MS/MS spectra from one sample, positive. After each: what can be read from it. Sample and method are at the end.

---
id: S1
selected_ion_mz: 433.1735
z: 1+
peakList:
  - [86.096, 11, "C5H12N+"]
  - [107.086, 4, "C8H11+"]
  - [127.039, 4, "C6H7O3+"]
  - [137.046, 13]
  - [181.049, 4, "C9H9O4+"]
  - [224.197, 4]
  - [271.060, 37, "C15H11O5+"]
  - [271.086, 6]
  - [415.250, 4]
  - [433.171, 100, "C23H26N2NaO5+ (precursor)"]
Annotation: Best ion formula, uncertain: C23H26N2NaO5+. Confidence 0.75. Retention 211 s.

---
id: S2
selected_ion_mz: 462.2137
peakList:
  - [99.055, 67, "C4H7N2O+"]
  - [132.081, 42, "C9H10N+"]
  - [159.092, 29, "C10H11N2+"]
  - [187.087, 100, "C11H11N2O+"]
  - [188.071, 40, "C11H10NO2+"]
  - [199.036, 11]
  - [205.097, 14, "C11H13N2O2+"]
  - [230.129, 55, "C13H16N3O+"]
  - [258.124, 48, "C14H16N3O2+"]
  - [287.136, 10]
Annotation: [M+H]+ of C25H27N5O4; probably CC(N)C(=O)NC(Cc1c[nH]c2ccccc12)C(=O)NC(Cc1c[nH]c2ccccc12)C(=O)O or a near isomer. Likely class: Polypeptides. Confidence 0.71. Retention 213 s.
Chance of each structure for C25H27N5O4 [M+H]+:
CC(N)C(=O)NC(Cc1c[nH]c2ccccc12)C(=O)NC(Cc1c[nH]c2ccccc12)C(=O)O: 0.71
CC(NC(=O)C(N)Cc1c[nH]c2ccccc12)C(=O)NC(Cc1c[nH]c2ccccc12)C(=O)O: 0.06
other: 0.23

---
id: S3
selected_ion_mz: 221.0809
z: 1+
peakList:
  - [117.033, 9, "C8H5O+"]
  - [145.028, 31, "C9H5O2+ loss of C3H8O2"]
  - [163.039, 8, "C9H7O3+ loss of C3H6O"]
  - [177.055, 100, "C10H9O3+ loss of C2H4O"]
  - [178.058, 8]
  - [190.062, 7]
  - [193.086, 8, "C11H13O3+ loss of CO"]
  - [193.159, 35]
  - [203.070, 7, "C12H11O3+ loss of H2O"]
  - [221.081, 19, "C12H13O4+ (precursor)"]
Annotation: [M+H]+ of C12H12O4; best candidate, uncertain: 5-(4-hydroxy-3-methoxyphenyl)-3-oxopent-4-enal, COc1cc(C=CC(=O)CC=O)ccc1O. Confidence 0.63. Retention 228 s.
Chance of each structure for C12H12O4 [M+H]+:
5-(4-hydroxy-3-methoxyphenyl)-3-oxopent-4-enal, COc1cc(C=CC(=O)CC=O)ccc1O: 0.63
2-[(4-hydroxy-3-methoxyphenyl)methylidene]-3-oxobutanal, COc1cc(C=C(C=O)C(C)=O)ccc1O: 0.08
5-(4-hydroxy-3-methoxyphenyl)pent-4-ene-2,3-dione, COc1cc(C=CC(=O)C(C)=O)ccc1O: 0.08
other: 0.21

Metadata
Source given for the study: environmental samples
MS platform: Q Exactive
Sample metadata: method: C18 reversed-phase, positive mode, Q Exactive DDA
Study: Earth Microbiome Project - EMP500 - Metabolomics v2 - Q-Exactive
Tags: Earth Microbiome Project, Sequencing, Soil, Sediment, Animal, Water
